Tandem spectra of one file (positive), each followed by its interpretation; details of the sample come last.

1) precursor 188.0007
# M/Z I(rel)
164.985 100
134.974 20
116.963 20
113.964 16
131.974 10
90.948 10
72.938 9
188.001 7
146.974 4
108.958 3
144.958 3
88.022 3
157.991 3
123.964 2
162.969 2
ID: Likely inorganic or metal-containing ion. (p = 0.80). tR 9.3 min.

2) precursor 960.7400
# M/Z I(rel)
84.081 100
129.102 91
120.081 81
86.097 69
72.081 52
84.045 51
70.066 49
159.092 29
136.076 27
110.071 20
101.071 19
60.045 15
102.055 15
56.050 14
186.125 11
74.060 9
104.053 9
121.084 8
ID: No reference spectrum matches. No confident formula. Small ions: 159.092 C10H11N2+, 136.076 C8H10NO+, 129.102 C6H13N2O+, 120.081 C8H10N+, 110.071 C5H8N3+, 102.055 C4H8NO2+, 101.071 C4H9N2O+, 86.097 C5H12N+, 84.081 C5H10N+, 84.045 C4H6NO+, 74.060 C3H8NO+, 72.081 C4H10N+, 70.066 C4H8N+, 60.045 C2H6NO+, 56.050 C3H6N+. tR 4.0 min.

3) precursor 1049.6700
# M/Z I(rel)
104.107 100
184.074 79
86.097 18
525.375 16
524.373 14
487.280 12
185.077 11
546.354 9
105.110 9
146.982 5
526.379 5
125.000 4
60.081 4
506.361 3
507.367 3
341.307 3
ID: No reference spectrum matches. No confident formula. Small ions: 104.107 C5H14NO+, 86.097 C5H12N+. tR 6.8 min.

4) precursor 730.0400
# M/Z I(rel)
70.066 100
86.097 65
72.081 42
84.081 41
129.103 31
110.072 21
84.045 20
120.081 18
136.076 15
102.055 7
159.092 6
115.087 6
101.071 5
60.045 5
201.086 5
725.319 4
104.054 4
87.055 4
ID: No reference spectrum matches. No confident formula. Small ions: 159.092 C10H11N2+, 136.076 C8H10NO+, 129.103 C6H13N2O+, 120.081 C8H10N+, 115.087 C5H11N2O+, 110.072 C5H8N3+, 102.055 C4H8NO2+, 86.097 C5H12N+, 84.081 C5H10N+, 84.045 C4H6NO+, 72.081 C4H10N+, 70.066 C4H8N+. tR 3.6 min.

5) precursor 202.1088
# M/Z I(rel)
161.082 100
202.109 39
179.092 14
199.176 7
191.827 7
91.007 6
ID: Tentative composition C10H12N5+. (p = 0.89). tR 11.6 min.
Peak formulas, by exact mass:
  m/z 161.082 C8H9N4+ (C2H3N lost)
  m/z 202.109 precursor

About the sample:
Sample origin: Mus musculus
Instrument: Q Exactive
Sample: material: ileum; method: reverse phase C18, positive ESI, Q Exactive; extract: methanol-water (1:1)
Dataset: ABX 3D Mouse Plates 1-16
Tags: 3DMouse
